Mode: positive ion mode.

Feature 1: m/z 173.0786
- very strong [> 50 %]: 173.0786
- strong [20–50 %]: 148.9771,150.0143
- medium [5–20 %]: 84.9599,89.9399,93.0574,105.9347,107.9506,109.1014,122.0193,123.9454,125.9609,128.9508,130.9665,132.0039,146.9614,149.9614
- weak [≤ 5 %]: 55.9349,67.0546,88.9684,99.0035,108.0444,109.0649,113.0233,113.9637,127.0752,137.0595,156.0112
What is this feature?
Tentative composition C6H14NaO4+. A better scan would help confirm this. Much of the strong signal is not assigned to this ion. Retention time: 27 s.

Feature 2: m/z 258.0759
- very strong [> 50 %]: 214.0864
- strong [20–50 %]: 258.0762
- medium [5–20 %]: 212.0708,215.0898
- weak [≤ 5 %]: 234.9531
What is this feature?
Tentative composition C14H12NO4+. Confidence 0.80. Retention time: 26 s.
Assigned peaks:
m/z 212.0708 C13H10NO2+
m/z 214.0864 C13H12NO2+
m/z 258.0762 C14H12NO4+ (precursor)

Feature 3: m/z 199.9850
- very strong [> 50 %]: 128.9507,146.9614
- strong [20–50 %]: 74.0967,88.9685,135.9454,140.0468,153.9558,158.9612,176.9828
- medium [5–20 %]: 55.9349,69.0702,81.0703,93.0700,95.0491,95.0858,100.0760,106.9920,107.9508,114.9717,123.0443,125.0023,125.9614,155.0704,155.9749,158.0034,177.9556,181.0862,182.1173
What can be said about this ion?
Likely iron adduct ion: FeC5H8N2O3+. Confidence 0.95. Retention time: 25 s.

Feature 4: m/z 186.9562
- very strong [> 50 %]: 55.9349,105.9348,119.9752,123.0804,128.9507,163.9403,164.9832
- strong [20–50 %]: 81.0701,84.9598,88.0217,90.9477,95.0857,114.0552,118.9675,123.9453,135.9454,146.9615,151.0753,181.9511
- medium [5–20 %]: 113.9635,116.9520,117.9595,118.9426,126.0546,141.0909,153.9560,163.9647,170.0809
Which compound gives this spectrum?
Likely inorganic or metal-containing ion. Confidence 0.80. Retention time: 28 s.

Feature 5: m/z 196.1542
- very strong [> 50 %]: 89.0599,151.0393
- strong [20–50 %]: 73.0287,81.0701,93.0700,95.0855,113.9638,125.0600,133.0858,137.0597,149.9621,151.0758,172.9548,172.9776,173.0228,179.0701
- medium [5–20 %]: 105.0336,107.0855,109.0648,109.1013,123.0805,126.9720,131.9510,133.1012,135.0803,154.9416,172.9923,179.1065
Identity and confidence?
Ion C8H22NO4+, likely [M+NH4]+ of C8H18O4; structure open. Much of the strong signal is not assigned to this ion. Retention time: 27 s.

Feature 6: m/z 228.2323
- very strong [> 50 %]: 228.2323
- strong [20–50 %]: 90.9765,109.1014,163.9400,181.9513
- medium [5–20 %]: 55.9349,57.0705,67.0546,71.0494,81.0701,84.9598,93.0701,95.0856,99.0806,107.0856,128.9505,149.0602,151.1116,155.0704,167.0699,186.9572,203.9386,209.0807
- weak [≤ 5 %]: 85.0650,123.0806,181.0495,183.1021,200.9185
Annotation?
Tentative composition C14H30NO+. Retention time: 31 s.

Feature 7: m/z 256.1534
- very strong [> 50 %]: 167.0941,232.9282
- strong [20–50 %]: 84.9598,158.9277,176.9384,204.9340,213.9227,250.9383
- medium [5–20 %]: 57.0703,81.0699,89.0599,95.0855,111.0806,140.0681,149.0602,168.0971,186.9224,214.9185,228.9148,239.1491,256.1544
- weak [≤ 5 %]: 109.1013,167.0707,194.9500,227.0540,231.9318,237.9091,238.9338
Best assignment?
Low-mass fragments fit 95.0855 C7H11+, 89.0599 C4H9O2+, 81.0699 C6H9+, 57.0703 C4H9+. Retention time: 24 s.

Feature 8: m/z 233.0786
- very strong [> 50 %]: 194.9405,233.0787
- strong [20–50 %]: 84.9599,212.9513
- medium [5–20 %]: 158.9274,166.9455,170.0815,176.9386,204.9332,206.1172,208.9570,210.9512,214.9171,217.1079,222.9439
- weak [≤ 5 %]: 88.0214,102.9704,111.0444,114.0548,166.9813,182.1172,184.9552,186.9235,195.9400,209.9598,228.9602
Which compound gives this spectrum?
Likely inorganic or metal-containing ion. A better scan would help confirm this. Confidence 0.78. Retention time: 27 s.

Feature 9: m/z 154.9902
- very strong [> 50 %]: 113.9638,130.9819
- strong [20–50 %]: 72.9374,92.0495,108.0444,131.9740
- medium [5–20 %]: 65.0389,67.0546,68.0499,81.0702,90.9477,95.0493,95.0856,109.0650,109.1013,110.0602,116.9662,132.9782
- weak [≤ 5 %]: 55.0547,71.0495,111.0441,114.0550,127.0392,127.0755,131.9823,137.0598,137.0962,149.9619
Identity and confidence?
Likely inorganic or metal-containing ion. Confidence 0.80. Retention time: 26 s.

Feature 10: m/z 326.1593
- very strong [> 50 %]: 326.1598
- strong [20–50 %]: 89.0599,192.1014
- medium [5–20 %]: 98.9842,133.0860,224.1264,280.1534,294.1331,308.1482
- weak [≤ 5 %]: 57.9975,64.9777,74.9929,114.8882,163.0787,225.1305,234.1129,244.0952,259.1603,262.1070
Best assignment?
Ion C16H24NO6+, likely [M+H]+ of C16H23NO6; structure open. A better scan would help confirm this. Confidence 0.78. Retention time: 29 s.
Assigned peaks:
m/z 89.0599 C4H9O2+
m/z 133.0860 C6H13O3+
m/z 192.1014 C11H14NO2+
m/z 234.1129 C13H16NO3+
m/z 244.0952 C11H16O6+•
m/z 262.1070 C14H16NO4+
m/z 280.1534 C15H22NO4+
m/z 294.1331 C15H20NO5+
m/z 308.1482 C16H22NO5+
m/z 326.1598 C16H24NO6+ (precursor)

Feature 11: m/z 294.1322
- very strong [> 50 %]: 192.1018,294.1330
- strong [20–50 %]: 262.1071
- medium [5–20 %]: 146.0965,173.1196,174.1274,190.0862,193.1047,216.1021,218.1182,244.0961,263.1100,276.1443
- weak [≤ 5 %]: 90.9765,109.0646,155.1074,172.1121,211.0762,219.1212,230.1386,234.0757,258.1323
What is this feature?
Ranked ion formulas (unconfirmed): C15H20NO5+ 0.30. Neutral losses: CH4O to 262.1071. Low-mass fragments fit 174.1274 C12H16N+, 146.0965 C10H12N+. Retention time: 24 s.

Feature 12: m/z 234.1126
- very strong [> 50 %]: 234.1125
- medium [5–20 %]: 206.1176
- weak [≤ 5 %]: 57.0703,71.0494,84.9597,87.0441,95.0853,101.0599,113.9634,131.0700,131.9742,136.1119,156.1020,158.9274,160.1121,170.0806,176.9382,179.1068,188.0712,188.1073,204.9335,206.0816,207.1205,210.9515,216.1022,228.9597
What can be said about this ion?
Tentative composition C13H16NO3+. Confidence 0.82. Retention time: 24 s.
Assigned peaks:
m/z 57.0703 C4H9+
m/z 71.0494 C4H7O+
m/z 87.0441 C4H7O2+
m/z 95.0853 C7H11+
m/z 101.0599 C5H9O2+
m/z 131.0700 C6H11O3+
m/z 136.1119 C9H14N+
m/z 160.1121 C11H14N+
m/z 170.0806 C8H12NO3+
m/z 179.1068 C11H15O2+
m/z 188.0712 C11H10NO2+
m/z 188.1073 C12H14NO+
m/z 206.0816 C11H12NO3+
m/z 206.1176 C12H16NO2+
m/z 216.1022 C13H14NO2+
m/z 234.1125 C13H16NO3+ (precursor)

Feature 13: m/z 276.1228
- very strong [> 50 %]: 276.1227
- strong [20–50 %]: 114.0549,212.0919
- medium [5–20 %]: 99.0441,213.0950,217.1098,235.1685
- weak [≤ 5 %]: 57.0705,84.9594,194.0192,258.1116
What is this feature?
Tentative composition C15H18NO4+. A better scan would help confirm this. Confidence 0.77. Retention time: 32 s.
Assigned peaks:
m/z 99.0441 C5H7O2+
m/z 114.0549 C5H8NO2+
m/z 212.0919 C10H14NO4+
m/z 217.1098 C13H15NO2+•
m/z 258.1116 C15H16NO3+
m/z 276.1227 C15H18NO4+ (precursor)

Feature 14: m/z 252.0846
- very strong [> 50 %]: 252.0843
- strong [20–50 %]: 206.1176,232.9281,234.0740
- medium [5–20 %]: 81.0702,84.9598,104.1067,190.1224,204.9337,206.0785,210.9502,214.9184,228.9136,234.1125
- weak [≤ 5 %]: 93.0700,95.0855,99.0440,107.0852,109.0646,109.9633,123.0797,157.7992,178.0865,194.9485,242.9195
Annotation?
Tentative composition C10H15NNaO5+. Another ion of the same compound would help confirm this. Retention time: 31 s.

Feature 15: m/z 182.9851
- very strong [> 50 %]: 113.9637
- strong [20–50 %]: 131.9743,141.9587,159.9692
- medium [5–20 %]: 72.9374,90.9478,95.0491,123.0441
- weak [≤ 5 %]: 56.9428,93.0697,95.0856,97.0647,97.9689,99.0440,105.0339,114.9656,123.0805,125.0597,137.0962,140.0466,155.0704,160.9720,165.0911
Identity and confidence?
Likely inorganic or metal-containing ion. Confidence 0.80. Retention time: 30 s.

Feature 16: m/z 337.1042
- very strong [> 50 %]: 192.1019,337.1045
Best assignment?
Tentative composition C18H18NaO5+. A better scan would help confirm this. Retention time: 26 s.

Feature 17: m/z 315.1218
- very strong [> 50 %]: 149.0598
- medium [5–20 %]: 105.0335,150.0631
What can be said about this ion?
Likely Diethylene glycol dibenzoate, O=C(OCCOCCOC(=O)c1ccccc1)c1ccccc1 (C18H18O5, [M+H]+). Confidence 0.84. Retention time: 23 s.
Ranked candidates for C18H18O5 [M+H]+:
84% Diethylene glycol dibenzoate, O=C(OCCOCCOC(=O)c1ccccc1)c1ccccc1
16% other
Assigned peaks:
m/z 105.0335 C7H5O+ benzoyl
m/z 149.0598 C9H9O2+ (piece *CCOC(=O)c1ccccc1)

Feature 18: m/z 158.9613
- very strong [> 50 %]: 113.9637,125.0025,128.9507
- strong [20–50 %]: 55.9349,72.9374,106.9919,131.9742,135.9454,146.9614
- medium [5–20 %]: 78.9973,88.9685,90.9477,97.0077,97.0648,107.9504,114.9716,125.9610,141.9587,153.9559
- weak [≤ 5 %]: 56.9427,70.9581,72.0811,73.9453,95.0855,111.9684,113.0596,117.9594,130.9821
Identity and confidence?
Likely inorganic or metal-containing ion. Confidence 0.80. Retention time: 25 s.

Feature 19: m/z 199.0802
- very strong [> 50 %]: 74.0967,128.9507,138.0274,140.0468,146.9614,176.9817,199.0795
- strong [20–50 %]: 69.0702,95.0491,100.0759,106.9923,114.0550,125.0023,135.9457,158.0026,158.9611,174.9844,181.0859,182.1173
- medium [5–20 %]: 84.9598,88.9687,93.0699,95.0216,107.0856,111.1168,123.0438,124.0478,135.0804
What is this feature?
Tentative composition C5H12N4NaO3+. Much of the strong signal is not assigned to this ion. Retention time: 22 s.

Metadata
Source: Homo sapiens
Mass spectrometer: Q Exactive
Study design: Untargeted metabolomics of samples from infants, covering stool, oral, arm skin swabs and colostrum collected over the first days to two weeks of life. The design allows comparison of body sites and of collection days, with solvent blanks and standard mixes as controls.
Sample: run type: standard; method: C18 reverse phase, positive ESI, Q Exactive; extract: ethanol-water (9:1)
Keywords: SEED, untargeted metabolomics, fecal
